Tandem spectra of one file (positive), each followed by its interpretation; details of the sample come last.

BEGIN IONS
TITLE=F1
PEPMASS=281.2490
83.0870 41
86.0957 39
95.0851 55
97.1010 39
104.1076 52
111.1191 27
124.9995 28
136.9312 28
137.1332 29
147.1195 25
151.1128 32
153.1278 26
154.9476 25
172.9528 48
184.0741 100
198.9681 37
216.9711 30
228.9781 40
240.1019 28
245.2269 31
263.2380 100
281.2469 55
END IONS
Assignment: Precursor loses H2O to 263.2380. Small ions: 151.1128 C10H15O+, 137.1332 C10H17+, 97.1010 C7H13+, 95.0851 C7H11+. No formula scored well. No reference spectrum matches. Eluted at 7.5 min.

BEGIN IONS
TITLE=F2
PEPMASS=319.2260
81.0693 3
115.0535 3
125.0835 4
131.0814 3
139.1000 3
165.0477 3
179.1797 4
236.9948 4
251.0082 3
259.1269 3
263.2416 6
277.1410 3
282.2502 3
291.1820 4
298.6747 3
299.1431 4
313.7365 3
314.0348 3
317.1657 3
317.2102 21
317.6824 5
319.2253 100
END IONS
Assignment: Ion formula probably C18H32NaO3+. This ion alone may not settle the call. Eluted at 7.5 min.

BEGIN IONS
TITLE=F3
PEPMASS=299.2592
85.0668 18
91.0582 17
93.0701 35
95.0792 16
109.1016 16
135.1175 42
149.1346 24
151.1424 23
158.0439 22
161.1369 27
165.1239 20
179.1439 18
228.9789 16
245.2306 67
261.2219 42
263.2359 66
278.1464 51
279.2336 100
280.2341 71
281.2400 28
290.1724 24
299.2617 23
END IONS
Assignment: Ion formula probably C18H35O3+. Much of the strong signal is not assigned to this ion. Eluted at 7.5 min.

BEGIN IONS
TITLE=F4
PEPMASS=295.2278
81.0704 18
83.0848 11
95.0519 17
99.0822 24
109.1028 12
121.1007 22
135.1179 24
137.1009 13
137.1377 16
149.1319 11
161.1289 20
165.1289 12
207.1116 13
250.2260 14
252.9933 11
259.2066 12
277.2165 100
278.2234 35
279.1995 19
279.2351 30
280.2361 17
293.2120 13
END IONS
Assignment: Composition C18H31O3+; not identified further. Eluted at 7.5 min.

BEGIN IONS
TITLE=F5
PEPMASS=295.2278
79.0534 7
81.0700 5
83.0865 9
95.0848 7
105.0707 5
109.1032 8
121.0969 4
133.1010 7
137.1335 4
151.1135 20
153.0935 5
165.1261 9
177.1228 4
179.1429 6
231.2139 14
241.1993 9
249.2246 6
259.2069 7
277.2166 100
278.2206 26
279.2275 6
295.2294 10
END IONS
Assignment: Composition C18H31O3+; not identified further. A better scan would help confirm this. Eluted at 7.6 min.
Peaks:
81.0700: C6H9+
83.0865: C6H11+
105.0707: C8H9+ loss of C10H22O3
133.1010: C10H13+ loss of C8H18O3
137.1335: C10H17+ loss of C8H14O3
179.1429: C12H19O+ loss of C6H12O2
259.2069: C18H27O+ loss of 2 H2O
277.2166: C18H29O2+ loss of H2O
295.2294: C18H31O3+ (precursor)

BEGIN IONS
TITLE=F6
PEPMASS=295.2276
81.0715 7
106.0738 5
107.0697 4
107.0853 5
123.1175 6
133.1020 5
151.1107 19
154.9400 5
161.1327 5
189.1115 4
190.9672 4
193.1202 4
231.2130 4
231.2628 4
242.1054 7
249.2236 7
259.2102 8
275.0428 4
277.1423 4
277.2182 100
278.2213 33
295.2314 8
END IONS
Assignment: Composition C18H31O3+; not identified further. A better scan would help confirm this. Eluted at 7.6 min.
Peaks:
107.0853: C8H11+ loss of C10H20O3
123.1175: C9H15+ loss of C9H16O3
133.1020: C10H13+ loss of C8H18O3
161.1327: C12H17+ loss of C6H14O3
277.2182: C18H29O2+ loss of H2O

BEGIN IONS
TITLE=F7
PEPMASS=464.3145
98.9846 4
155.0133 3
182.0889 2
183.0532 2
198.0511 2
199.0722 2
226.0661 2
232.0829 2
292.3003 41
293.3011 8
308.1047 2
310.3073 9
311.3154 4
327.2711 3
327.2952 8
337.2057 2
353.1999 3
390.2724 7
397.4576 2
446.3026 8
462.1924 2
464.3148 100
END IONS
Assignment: A weak lead: LPE O-18:2, C23H46NO6P, [M+H]+. A better scan would help confirm this. Eluted at 7.6 min.
Peaks:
98.9846: H4O4P+
292.3003: C20H38N+ loss of C3H9O6P
446.3026: C23H45NO5P+ loss of H2O
464.3148: C23H47NO6P+ (precursor)

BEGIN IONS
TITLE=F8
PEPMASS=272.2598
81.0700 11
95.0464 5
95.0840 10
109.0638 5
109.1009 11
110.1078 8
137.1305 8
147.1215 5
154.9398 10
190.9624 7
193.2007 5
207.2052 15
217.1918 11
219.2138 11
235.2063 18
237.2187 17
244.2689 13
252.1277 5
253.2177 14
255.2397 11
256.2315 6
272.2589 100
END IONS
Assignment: Composition C16H34NO2+; not identified further. Eluted at 7.6 min.

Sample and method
Sample origin: Mus musculus
Acquired on: maXis
Run details: treatment: poly I:C, Streptococcus; material: small intestine
Data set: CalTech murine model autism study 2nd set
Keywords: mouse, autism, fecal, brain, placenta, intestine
